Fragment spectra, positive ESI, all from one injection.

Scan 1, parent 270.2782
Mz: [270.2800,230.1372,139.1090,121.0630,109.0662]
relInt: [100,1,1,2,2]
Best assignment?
Best ion formula, uncertain: C17H36NO+. This scan alone may not settle the call. Eluted at 458 s.

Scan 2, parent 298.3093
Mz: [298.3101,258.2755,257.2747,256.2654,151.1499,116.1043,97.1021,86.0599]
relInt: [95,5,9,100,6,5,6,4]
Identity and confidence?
Ion formula C19H40NO+; adduct and structure open. This scan alone may not settle the call. Eluted at 474 s.

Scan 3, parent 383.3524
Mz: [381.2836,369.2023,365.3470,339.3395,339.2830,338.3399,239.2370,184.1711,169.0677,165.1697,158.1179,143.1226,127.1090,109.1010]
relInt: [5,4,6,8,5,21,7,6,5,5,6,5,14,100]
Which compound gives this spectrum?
C24H47O3+; most likely C24H46O3 as [M+H]+. No structure assigned. This scan alone may not settle the call. Confidence 0.75. Eluted at 468 s.
Annotated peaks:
- 109.1010: C8H13+
- 239.2370: C16H31O+

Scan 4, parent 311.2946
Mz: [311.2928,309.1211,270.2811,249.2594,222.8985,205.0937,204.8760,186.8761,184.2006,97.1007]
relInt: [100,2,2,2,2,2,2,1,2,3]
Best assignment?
C20H39O2+; most likely C20H38O2 as [M+H]+. No structure assigned. Eluted at 480 s.

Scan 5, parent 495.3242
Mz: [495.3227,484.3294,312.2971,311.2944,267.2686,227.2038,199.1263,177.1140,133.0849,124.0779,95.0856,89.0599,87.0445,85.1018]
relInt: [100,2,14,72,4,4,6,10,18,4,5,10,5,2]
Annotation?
Low-mass fragments fit 95.0856 C7H11+, 89.0599 C4H9O2+, 87.0445 C4H7O2+. Eluted at 474 s.

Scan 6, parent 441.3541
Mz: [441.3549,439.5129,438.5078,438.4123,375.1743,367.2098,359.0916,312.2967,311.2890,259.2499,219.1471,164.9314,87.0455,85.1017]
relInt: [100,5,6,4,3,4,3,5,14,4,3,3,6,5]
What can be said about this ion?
Best ion formula, uncertain: C26H49O5+. This scan alone may not settle the call. Eluted at 477 s.

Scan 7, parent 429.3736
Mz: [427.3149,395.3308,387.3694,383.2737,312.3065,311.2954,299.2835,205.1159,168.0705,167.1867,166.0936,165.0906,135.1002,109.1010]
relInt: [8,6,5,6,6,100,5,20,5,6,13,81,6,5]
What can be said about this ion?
Best ion formula, uncertain: C29H49O2+. This scan alone may not settle the call. Confidence 0.81. Eluted at 484 s.
Annotated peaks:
- 109.1010: C8H13+
- 165.0906: C10H13O2+
- 311.2954: C20H39O2+
- 395.3308: C28H43O+

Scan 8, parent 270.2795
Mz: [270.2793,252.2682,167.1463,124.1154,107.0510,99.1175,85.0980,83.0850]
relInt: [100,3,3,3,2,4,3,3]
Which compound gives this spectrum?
Ion formula C17H36NO+; adduct and structure open. Eluted at 485 s.

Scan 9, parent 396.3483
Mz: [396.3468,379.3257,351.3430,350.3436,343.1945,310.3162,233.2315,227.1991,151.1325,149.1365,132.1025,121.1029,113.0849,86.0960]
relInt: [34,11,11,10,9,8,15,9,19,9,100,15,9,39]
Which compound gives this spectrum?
Tentatively the lipid FA 18:1 amide of leucine (C24H45NO3, [M+H]+). Confidence 0.58. Eluted at 461 s.
Annotated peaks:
- 86.0960: C5H12N+
- 132.1025: C6H14NO2+
- 227.1991: C14H27O2+
- 396.3468: precursor

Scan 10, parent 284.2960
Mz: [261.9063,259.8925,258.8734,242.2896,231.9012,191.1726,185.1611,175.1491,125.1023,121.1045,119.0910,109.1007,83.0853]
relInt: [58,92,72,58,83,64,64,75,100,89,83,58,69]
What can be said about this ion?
Best ion formula, uncertain: C18H38NO+. This scan alone may not settle the call. Eluted at 447 s.

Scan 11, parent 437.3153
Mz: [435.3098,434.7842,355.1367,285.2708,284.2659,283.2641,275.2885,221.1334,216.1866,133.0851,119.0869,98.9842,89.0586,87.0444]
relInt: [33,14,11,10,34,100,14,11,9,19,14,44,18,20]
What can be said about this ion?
Low-mass fragments fit 89.0586 C4H9O2+, 87.0444 C4H7O2+. Possible markers: 89.0586 (polyethylene glycol unit). Eluted at 443 s.

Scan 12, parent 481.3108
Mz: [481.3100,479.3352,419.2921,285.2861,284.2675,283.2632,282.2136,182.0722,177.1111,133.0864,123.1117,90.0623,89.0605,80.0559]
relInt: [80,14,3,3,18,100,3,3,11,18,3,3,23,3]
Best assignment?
Best ion formula, uncertain: C25H46NaO7+. This spectrum alone may not be enough to confirm it. Confidence 0.68. Eluted at 440 s.
Annotated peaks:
- 283.2632: C18H35O2+
- 481.3100: precursor

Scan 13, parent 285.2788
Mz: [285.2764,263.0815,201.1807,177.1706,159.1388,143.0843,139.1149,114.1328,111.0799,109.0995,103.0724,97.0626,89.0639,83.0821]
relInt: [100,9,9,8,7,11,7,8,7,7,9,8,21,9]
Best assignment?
Best ion formula, uncertain: C18H37O2+. Eluted at 488 s.

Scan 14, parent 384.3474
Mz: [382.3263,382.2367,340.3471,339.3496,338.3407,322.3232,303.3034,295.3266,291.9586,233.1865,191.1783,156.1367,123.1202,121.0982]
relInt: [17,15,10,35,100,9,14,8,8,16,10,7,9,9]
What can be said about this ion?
C23H46NO3+; most likely C23H45NO3 as [M+H]+. No structure assigned. Confidence 0.88. Eluted at 459 s.
Annotated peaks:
- 191.1783: C14H23+
- 303.3034: C22H39+
- 338.3407: C22H44NO+
Ranked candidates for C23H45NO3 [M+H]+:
- 5-(octadecylamino)-5-oxopentanoic acid, CCCCCCCCCCCCCCCCCCNC(=O)CCCC(=O)O 20%
- none of these 80%

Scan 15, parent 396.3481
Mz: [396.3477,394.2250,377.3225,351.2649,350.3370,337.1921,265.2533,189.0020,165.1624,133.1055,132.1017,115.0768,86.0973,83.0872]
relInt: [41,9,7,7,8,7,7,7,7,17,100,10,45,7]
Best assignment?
Tentatively the lipid FA 18:1 amide of leucine (C24H45NO3, [M+H]+). This scan alone may not settle the call. Confidence 0.54. Eluted at 458 s.
Annotated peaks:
- 86.0973: C5H12N+
- 132.1017: C6H14NO2+
- 165.1624: C12H21+
- 265.2533: C18H33O+
- 396.3477: precursor

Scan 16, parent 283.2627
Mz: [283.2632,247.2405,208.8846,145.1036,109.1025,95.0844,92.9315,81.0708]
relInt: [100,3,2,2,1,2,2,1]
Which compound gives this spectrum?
C18H35O2+; most likely C18H34O2 as [M+H]+. No structure assigned. Eluted at 449 s.

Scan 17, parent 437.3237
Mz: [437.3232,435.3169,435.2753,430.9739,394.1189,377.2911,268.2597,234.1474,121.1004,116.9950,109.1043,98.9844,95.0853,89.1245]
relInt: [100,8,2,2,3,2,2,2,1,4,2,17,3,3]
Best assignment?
Best ion formula, uncertain: C24H46NaO5+. This ion alone may not settle the call. Confidence 0.66. Eluted at 462 s.
Annotated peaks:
- 95.0853: C7H11+
- 121.1004: C9H13+

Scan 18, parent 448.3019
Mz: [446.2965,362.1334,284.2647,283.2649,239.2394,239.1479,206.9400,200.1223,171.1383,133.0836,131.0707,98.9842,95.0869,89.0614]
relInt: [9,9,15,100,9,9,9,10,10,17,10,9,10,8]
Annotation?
Low-mass fragments fit 171.1383 C10H19O2+, 131.0707 C6H11O3+. Eluted at 443 s.

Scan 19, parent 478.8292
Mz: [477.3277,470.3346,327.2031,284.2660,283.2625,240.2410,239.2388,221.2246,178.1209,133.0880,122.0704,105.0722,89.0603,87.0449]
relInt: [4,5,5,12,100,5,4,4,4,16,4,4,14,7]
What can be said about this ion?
Low-mass fragments fit 89.0603 C4H9O2+, 87.0449 C4H7O2+. Eluted at 440 s.

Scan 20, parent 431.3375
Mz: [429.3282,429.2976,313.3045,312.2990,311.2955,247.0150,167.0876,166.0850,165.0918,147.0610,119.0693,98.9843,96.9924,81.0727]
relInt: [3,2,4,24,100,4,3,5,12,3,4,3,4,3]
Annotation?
Tentatively 2-[2-(2-octadecanoyloxyethoxy)ethoxy]acetic acid, CCCCCCCCCCCCCCCCCC(=O)OCCOCCOCC(=O)O or a related isomer (C24H46O6, [M+H]+). Confidence 0.59. Eluted at 482 s.
Annotated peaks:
- 311.2955: C20H39O2+
Ranked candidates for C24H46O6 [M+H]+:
- 2-[2-(2-octadecanoyloxyethoxy)ethoxy]acetic acid, CCCCCCCCCCCCCCCCCC(=O)OCCOCCOCC(=O)O 59%
- Sorbitan stearate, CCCCCCCCCCCCCCCCCC(=O)OCC(O)C1OCC(O)C1O 13%
- none of these 28%

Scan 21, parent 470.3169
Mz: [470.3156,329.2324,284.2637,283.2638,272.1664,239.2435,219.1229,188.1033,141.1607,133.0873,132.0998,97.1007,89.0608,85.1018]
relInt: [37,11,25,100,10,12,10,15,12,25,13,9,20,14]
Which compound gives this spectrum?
Low-mass fragments fit 97.1007 C7H13+, 85.1018 C6H13+. Eluted at 442 s.

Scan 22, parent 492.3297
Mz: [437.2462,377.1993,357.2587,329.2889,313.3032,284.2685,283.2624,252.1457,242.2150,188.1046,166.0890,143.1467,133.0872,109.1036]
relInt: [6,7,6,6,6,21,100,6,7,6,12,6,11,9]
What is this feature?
Best ion formula, uncertain: C28H46NO6+. This scan alone may not settle the call. Confidence 0.76. Eluted at 441 s.
Annotated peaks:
- 283.2624: C18H35O2+
- 357.2587: C27H33+

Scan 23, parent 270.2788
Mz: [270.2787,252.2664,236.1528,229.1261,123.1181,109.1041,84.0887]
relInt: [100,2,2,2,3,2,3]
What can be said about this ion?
Best ion formula, uncertain: C17H36NO+. Eluted at 486 s.

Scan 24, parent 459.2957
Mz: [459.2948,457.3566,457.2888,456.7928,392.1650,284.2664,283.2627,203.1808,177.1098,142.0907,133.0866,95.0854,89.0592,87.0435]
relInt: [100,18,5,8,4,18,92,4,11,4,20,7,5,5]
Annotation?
Best ion formula, uncertain: C24H43O8+. This scan alone may not settle the call. Confidence 0.80. Eluted at 442 s.
Annotated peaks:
- 87.0435: C4H7O2+
- 89.0592: C4H9O2+
- 95.0854: C7H11+
- 133.0866: C6H13O3+
- 283.2627: C18H35O2+
- 459.2948: precursor

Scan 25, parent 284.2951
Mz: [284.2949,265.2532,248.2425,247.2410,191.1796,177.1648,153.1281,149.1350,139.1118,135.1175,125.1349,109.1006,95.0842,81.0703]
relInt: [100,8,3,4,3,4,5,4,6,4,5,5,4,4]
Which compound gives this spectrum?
Best ion formula, uncertain: C18H38NO+. Eluted at 460 s.

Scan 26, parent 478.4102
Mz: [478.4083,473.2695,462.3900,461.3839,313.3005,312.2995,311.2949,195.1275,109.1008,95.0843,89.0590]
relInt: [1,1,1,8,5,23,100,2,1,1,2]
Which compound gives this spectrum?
Ion formula C26H56NO6+; adduct and structure open. Some main peaks are unassigned, so the spectrum may be mixed. Eluted at 489 s.

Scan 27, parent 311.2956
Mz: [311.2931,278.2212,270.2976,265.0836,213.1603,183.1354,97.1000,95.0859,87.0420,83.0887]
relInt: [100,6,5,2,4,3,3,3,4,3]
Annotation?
Best ion formula, uncertain: C20H39O2+. This scan alone may not settle the call. Eluted at 480 s.

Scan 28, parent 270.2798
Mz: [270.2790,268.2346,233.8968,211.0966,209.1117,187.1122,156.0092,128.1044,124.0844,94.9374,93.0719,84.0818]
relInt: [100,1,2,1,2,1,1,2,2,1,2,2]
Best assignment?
Ion formula C17H36NO+; adduct and structure open. This scan alone may not settle the call. Eluted at 457 s.

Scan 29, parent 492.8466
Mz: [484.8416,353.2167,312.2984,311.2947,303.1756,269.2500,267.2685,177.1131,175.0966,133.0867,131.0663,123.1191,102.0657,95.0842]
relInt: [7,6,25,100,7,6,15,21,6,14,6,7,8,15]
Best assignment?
Low-mass fragments fit 102.0657 C3H8N3O+. Eluted at 475 s.

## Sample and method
Species: Homo sapiens
MS platform: maXis
Study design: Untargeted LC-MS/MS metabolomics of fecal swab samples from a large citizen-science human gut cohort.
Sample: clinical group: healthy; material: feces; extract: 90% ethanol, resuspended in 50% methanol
Study: AmericanGut3K dataset
